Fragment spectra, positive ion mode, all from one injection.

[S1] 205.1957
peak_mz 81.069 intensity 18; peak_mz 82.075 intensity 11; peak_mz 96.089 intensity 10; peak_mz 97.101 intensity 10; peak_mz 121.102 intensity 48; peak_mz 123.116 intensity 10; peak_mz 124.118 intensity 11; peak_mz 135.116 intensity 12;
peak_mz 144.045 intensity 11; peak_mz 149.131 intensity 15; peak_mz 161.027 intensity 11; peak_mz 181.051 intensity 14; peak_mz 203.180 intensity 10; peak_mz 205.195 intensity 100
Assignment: The ion is C15H25+. Eluted at 474 s.

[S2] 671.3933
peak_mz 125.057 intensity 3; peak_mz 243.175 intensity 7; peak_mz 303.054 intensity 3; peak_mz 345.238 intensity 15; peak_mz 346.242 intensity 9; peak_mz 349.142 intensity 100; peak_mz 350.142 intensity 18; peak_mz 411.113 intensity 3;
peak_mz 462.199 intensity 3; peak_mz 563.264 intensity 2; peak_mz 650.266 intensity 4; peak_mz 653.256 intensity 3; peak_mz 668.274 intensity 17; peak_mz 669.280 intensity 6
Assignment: [M+H]+ of C38H50N6O5; a weak lead is COc1ccc(C23CCC(CN(C(=O)C4CCC(OC(=O)N5CC(O)C5)CC4)c4cncc(-c5cnn(C(C)C)c5)n4)(CC2)CC3)cc1C or something close to it. A better scan would help confirm this. Eluted at 476 s.

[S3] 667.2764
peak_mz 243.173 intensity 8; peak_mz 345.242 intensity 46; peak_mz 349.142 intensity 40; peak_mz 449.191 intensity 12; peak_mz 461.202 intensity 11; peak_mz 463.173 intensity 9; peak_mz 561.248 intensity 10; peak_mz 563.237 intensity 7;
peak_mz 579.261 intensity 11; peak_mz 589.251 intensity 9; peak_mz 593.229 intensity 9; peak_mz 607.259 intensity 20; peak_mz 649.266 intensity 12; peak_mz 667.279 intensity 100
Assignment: Losses from the precursor: H2O to 649.266. Best ion formula, uncertain: C37H39N4O8+. Class: Tetrapyrroles and derivatives. Eluted at 477 s.

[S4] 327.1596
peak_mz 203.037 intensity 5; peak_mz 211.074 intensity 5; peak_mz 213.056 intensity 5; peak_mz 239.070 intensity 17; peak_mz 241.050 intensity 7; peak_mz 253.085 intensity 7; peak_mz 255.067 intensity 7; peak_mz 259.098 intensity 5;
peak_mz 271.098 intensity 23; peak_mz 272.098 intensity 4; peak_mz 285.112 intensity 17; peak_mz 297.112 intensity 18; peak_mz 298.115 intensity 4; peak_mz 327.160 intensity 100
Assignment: Losses from the precursor: C3H6 to 285.112, C4H8 to 271.098, C5H8 to 259.098. Likely formula C20H22O4 ([M+H]+, ion C20H23O4+). Eluted at 482 s.
Candidates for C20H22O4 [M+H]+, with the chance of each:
0.29 Dentatin, C=CC(C)(C)c1c2c(c(OC)c3ccc(=O)oc13)C=CC(C)(C)O2
0.17 C=CC(C)(C)c1c(OC)c2c(c3ccc(=O)oc13)OC(C)(C)C=C2
0.54 something else

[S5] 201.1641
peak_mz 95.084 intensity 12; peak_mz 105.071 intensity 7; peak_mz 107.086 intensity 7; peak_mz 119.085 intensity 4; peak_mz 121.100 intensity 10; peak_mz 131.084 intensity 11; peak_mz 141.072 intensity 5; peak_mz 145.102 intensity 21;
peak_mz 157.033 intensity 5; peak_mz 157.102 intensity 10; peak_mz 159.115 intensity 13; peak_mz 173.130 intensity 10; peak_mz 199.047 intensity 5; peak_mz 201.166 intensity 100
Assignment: Losses from the precursor: C4H8 to 145.102. Small ions: 119.085 C9H11+. Formula: undetermined. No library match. Eluted at 485 s.

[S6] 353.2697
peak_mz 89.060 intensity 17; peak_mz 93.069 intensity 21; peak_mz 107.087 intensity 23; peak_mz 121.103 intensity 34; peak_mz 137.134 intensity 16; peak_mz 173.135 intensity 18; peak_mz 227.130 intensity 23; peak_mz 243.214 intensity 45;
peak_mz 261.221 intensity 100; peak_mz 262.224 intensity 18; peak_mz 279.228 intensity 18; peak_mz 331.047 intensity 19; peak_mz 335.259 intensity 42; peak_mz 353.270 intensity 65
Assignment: Losses from the precursor: H2O to 335.259. Probably MG 18:3, C21H36O4, as [M+H]+. Eluted at 486 s.

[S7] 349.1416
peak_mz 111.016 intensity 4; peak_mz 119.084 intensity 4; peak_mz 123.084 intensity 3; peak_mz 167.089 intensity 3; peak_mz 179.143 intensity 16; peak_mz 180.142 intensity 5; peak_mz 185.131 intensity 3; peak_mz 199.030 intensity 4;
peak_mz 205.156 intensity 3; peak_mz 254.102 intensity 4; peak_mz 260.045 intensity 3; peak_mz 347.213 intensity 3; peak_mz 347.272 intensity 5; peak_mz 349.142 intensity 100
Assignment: Best ion formula, uncertain: C20H22NaO4+. A better scan would help confirm this. Eluted at 486 s.

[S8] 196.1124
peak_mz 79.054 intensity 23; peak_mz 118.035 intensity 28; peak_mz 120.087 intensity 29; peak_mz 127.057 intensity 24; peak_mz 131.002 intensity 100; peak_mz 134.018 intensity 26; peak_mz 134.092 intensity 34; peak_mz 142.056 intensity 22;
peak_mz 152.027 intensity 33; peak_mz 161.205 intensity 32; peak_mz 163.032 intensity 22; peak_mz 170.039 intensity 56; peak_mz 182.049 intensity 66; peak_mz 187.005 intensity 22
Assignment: Formula: undetermined. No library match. Eluted at 486 s.

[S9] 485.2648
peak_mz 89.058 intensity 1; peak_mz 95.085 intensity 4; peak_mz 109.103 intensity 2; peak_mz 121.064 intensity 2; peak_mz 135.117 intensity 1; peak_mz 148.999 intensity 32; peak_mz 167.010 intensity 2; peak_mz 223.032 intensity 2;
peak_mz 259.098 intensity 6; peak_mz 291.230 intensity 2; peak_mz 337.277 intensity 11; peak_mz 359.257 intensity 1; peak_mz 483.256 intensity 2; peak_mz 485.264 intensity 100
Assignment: Best ion formula, uncertain: C23H43NaO7P+. A better scan would help confirm this. Eluted at 487 s.

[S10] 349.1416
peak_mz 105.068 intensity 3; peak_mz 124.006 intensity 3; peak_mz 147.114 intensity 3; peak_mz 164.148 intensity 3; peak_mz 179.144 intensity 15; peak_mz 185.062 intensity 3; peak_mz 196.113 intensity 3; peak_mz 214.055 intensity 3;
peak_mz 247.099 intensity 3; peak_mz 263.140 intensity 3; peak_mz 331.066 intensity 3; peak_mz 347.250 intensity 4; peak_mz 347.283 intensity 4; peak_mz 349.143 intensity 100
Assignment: Losses from the precursor: C3H2O3 to 263.140. Formula: undetermined. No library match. Eluted at 487 s.

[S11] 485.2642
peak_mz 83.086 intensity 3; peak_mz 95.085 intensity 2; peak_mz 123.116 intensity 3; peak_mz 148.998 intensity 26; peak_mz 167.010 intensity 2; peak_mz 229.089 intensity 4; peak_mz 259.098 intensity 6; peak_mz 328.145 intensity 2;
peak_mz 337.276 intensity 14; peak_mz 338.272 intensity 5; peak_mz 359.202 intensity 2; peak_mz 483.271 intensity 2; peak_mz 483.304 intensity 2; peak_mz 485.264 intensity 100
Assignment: [M+Na]+ of C23H43O7P; a weak lead is CCCCCC=CCC=CCCCCCCCC(=O)OCC(O)COP(=O)(O)OCC or something close to it. Class: Glycerophospholipids. Eluted at 489 s.
Candidates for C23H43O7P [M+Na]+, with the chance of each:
0.34 CCCCCC=CCC=CCCCCCCCC(=O)OCC(O)COP(=O)(O)OCC
0.07 CCCCCC=CCC=CCCCCCCCC(=O)OCC(O)COP(=O)(OC)OC (in silico)
0.59 something else

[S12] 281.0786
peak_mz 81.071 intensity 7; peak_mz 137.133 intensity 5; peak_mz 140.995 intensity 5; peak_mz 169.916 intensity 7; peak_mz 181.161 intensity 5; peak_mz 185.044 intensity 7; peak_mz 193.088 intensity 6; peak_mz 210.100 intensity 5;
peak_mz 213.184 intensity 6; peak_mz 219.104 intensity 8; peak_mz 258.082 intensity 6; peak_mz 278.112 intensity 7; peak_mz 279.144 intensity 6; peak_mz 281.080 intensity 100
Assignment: Best ion formula, uncertain: C15H14NaO4+. A better scan would help confirm this. Eluted at 489 s.

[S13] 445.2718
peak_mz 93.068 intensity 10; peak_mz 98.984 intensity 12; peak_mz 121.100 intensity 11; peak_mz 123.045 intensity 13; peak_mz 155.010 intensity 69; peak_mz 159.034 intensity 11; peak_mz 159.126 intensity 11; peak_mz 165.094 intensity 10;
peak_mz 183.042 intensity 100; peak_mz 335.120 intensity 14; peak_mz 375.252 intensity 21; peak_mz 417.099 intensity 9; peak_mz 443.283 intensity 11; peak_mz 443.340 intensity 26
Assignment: Best ion formula, uncertain: C22H41N2O5S+. A better scan would help confirm this. Eluted at 490 s.

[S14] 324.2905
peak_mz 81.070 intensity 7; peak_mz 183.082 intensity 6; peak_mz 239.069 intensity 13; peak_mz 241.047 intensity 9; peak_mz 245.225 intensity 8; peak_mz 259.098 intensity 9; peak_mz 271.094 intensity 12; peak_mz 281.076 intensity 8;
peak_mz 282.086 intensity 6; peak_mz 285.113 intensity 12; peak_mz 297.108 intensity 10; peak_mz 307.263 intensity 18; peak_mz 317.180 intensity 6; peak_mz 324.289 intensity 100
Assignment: Losses from the precursor: NH3 to 307.263. The ion is C20H38NO2+. Eluted at 490 s.

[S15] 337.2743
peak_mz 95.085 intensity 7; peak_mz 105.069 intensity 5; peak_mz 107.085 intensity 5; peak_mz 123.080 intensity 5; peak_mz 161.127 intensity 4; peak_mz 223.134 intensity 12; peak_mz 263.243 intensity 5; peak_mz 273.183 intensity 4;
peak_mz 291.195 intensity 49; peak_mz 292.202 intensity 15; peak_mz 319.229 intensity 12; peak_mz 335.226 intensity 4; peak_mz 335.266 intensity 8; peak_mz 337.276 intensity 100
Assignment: The ion is C21H37O3+. A better scan would help confirm this. Eluted at 490 s.

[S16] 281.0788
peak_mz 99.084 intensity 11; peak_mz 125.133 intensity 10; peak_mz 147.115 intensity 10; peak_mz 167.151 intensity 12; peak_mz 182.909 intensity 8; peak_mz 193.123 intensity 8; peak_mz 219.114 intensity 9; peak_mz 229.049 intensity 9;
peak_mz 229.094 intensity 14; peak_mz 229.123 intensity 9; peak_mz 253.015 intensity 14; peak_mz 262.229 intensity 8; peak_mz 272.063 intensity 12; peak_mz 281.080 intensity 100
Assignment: Best ion formula, uncertain: C15H14NaO4+. A better scan would help confirm this. Eluted at 492 s.

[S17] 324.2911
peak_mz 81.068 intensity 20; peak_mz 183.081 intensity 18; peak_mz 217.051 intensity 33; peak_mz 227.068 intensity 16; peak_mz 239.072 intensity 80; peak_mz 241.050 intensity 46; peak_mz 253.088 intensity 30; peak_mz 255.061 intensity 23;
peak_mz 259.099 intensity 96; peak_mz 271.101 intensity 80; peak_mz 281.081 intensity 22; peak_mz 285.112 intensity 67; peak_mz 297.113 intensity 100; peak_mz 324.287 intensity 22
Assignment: The ion is C20H38NO2+. A better scan would help confirm this. Some main peaks are unassigned, so the spectrum may be mixed. Eluted at 492 s.

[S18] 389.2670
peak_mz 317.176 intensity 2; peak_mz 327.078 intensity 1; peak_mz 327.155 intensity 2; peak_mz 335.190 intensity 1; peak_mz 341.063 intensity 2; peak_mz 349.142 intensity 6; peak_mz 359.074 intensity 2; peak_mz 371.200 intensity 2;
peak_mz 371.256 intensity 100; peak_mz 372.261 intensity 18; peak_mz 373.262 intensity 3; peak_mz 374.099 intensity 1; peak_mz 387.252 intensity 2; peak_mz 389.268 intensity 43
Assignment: Losses from the precursor: H2O to 371.256. Likely formula C22H38O4 ([M+Na]+, ion C22H38NaO4+). Eluted at 492 s.

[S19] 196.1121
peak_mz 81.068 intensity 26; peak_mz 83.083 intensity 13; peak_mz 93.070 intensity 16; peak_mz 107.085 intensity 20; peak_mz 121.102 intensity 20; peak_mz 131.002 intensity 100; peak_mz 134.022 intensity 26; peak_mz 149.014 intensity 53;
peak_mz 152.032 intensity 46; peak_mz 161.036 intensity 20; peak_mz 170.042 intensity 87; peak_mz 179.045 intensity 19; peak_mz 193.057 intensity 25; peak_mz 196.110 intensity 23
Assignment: Formula: undetermined. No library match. Eluted at 493 s.

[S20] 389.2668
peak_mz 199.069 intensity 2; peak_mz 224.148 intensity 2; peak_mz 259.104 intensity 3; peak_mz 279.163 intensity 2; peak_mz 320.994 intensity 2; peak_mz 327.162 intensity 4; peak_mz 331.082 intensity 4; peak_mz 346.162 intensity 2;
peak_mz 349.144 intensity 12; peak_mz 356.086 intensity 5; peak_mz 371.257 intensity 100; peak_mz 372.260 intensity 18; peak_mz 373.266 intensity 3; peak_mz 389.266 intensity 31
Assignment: Losses from the precursor: H2O to 371.257. Likely formula C22H38O4 ([M+Na]+, ion C22H38NaO4+). Eluted at 494 s.

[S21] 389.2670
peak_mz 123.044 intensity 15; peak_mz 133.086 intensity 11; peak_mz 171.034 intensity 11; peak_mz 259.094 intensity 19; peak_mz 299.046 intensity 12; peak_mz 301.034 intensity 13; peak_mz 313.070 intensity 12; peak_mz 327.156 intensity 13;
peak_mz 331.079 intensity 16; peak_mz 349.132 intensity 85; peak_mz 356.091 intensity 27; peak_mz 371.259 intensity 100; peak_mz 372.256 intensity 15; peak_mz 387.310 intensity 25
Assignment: Best ion formula, uncertain: C24H37O4+. A better scan would help confirm this. Some main peaks are unassigned, so the spectrum may be mixed. Eluted at 495 s.

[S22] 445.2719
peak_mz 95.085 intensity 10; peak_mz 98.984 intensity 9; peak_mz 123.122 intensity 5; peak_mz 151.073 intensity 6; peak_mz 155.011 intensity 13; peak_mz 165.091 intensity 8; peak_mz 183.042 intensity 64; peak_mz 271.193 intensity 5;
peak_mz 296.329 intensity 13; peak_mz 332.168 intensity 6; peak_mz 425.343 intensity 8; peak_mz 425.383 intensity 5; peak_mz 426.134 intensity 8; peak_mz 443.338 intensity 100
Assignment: Small ions: 165.091 C10H13O2+, 95.085 C7H11+. Formula: undetermined. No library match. Eluted at 502 s.

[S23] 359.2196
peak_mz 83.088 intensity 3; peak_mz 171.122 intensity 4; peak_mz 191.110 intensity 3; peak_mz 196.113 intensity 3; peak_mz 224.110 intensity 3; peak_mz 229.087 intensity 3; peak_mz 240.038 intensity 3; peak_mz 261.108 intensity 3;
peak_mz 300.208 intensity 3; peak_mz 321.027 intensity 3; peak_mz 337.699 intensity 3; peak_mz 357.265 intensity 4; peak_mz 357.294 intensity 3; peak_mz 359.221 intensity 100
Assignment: Best ion formula, uncertain: C20H32NaO4+. Eluted at 504 s.

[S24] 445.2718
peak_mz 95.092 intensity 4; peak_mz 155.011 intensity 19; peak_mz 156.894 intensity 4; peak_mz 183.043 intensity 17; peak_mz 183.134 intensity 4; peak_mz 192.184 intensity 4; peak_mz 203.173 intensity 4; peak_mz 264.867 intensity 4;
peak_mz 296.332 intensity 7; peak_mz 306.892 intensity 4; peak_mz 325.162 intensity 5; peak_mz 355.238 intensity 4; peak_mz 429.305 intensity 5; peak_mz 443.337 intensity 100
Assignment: Best ion formula, uncertain: C23H42O6P+. Another ion of the same compound would help confirm this. Some main peaks are unassigned, so the spectrum may be mixed. Eluted at 505 s.

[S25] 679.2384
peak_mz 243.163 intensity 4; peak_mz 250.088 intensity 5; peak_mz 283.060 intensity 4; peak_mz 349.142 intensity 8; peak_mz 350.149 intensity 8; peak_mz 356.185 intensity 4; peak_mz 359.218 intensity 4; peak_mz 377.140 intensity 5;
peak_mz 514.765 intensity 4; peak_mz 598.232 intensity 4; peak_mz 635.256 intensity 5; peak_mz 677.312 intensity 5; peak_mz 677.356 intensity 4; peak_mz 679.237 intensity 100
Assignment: Best ion formula, uncertain: C35H36N4NaO9+. Another ion of the same compound would help confirm this. Eluted at 505 s.

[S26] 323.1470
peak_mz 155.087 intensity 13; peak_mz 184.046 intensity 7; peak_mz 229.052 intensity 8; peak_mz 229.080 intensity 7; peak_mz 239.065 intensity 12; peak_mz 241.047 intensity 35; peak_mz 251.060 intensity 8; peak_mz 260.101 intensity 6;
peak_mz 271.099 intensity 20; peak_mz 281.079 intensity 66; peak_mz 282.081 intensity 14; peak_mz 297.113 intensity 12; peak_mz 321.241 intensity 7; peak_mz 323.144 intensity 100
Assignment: Formula: undetermined. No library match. Eluted at 506 s.

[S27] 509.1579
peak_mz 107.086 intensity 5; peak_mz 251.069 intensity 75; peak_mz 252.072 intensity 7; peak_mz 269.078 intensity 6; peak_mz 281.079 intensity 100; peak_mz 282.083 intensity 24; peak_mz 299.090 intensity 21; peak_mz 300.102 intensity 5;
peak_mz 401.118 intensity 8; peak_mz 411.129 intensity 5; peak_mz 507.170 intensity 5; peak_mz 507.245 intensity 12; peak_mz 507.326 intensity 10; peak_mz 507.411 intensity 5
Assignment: Best ion formula, uncertain: C26H30KO8+. A better scan would help confirm this. Eluted at 506 s.

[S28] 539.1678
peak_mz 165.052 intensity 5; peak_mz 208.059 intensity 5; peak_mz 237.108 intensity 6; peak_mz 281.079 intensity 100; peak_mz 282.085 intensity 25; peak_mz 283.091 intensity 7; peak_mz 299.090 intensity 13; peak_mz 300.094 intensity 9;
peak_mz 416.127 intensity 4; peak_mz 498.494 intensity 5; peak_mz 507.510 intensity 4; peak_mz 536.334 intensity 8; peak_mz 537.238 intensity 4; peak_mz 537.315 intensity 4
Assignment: Best ion formula, uncertain: C30H28NaO8+. Eluted at 507 s.

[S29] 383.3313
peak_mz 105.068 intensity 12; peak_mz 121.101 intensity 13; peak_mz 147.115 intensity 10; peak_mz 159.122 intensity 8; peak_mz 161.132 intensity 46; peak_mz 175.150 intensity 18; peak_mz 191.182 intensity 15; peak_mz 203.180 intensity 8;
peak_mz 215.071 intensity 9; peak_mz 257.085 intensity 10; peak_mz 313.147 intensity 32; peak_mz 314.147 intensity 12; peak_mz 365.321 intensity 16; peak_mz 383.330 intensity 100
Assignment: Losses from the precursor: H2O to 365.321. The ion is C27H43O+. Eluted at 508 s.

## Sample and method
Species: Citrus sinensis
Acquired on: maXis 4G
Preparation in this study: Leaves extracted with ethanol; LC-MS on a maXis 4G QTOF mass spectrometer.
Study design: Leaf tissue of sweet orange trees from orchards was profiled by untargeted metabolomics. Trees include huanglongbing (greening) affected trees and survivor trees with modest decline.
Extract: ethanol
Material: leaf
Method: maXis 4G LC-MS
Data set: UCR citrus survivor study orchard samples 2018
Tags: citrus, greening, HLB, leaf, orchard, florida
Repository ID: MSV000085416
